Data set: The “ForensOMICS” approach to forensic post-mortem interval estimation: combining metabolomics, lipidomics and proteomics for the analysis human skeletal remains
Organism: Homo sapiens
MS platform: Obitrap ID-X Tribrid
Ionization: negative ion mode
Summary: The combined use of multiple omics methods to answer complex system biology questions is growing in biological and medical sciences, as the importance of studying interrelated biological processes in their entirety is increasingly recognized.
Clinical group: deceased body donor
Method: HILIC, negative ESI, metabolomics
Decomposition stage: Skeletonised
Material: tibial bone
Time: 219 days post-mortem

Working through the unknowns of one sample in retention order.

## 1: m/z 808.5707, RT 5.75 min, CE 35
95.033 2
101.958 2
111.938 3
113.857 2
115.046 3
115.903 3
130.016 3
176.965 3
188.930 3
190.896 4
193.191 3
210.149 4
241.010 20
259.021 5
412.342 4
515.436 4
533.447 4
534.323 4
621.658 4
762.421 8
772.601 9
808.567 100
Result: Probably PI-Cer 36:0;O2, C42H84NO11P, as [M-H]-.

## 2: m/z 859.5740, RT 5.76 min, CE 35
98.067 51
112.985 100 C2H2NaO4-
118.138 53
129.098 56
139.873 63
201.017 67
203.085 79
Result: Ion formula probably C43H85N2NaO11P-. This ion alone may not settle the call.

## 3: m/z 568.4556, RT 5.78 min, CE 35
160.881 17
238.923 17
435.739 17
522.451 100 C32H60NO4- (CH2O2 lost)
Result: Ion formula probably C33H62NO6-.

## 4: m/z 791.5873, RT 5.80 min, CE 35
109.955 4
125.037 4
130.087 5 C6H12NO2-
134.086 5
265.000 6
350.342 7 C23H44NO-
411.259 6
502.437 25 C29H61NO3P-
520.445 20 C29H63NO4P-
745.582 100 C41H82N2O7P- (CH2O2 lost)
Result: Ion formula probably C42H84N2O9P-. This scan alone may not settle the call.

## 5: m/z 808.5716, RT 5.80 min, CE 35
88.967 4
90.944 5
93.876 5
96.969 5 H2O4P-
125.060 6 C7H9O2-
209.991 8
214.974 9 C7H4O6P-
239.101 8
241.011 21
261.261 10
271.850 8
311.112 10 C15H19O7-
672.359 10
702.941 10
772.602 17
808.568 100 C42H83NO11P- precursor
Result: Ion formula probably C42H83NO11P-. This scan alone may not settle the call.

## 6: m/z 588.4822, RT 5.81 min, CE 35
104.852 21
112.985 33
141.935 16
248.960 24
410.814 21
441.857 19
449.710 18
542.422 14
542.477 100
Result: Ion formula probably C33H66NO7-. The spectrum may be mixed.

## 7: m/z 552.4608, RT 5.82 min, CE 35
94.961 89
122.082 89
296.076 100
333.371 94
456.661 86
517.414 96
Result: Ion formula probably C33H62NO5-. This scan alone may not settle the call.

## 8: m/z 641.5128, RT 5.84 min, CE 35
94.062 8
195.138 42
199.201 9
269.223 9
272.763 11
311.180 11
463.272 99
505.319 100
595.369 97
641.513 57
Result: Composition C36H69N2O7-; not identified further. This ion alone may not settle the call. Much of the strong signal is not assigned to this ion. The spectrum may be mixed.

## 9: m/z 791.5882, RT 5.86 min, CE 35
103.084 8
116.893 9
117.028 9
145.886 11
155.098 10
246.294 12
267.064 14
505.236 17
520.447 20 C29H63NO4P-
550.456 19 C30H65NO5P-
585.962 15
731.571 35 C40H80N2O7P- (C2H4O2 lost)
745.398 23
745.583 100 C41H82N2O7P- (CH2O2 lost)
Result: Ion formula probably C42H84N2O9P-.

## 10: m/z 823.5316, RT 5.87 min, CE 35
95.094 7
103.009 8
148.114 12
208.950 14 C4H2O8P-
238.890 13
241.856 13
247.285 12
255.231 30 C16H31O2-
269.247 20 C17H33O2-
549.533 15 C40H69-
823.532 100 C42H80O13P- precursor
Result: A weak lead: PI 33:0, C42H81O13P, [M-H]-. This scan alone may not settle the call.

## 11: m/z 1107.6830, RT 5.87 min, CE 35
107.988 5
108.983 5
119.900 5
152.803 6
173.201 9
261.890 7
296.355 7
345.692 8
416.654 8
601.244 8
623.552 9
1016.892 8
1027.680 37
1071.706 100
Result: Losses from the precursor: HCl to 1071.706.

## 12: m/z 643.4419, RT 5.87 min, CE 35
165.091 15 C10H13O2-
181.086 69 C10H13O3-
290.011 16
354.423 13
398.178 15
451.377 100 C28H51O4-
465.271 39 C22H41O10-
479.374 17 C29H51O5-
575.469 80
597.366 35
Result: Ion formula probably C35H63O10-.

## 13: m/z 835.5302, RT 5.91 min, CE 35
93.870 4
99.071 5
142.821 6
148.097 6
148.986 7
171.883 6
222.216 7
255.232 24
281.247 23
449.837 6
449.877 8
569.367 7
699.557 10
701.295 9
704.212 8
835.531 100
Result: Composition C43H80O13P-; not identified further. This scan alone may not settle the call.

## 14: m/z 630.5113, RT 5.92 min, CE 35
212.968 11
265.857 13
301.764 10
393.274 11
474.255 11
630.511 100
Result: Reads as inorganic or metal-containing ion. The spectrum may be mixed.

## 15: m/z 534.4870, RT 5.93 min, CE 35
90.073 17
97.098 17
280.786 17
295.226 80 C18H31O3-
413.954 18
454.854 16
517.460 42 C34H61O3- (NH3 lost)
534.488 100 C34H64NO3- precursor
Result: Ion formula probably C34H64NO3-. This scan alone may not settle the call.
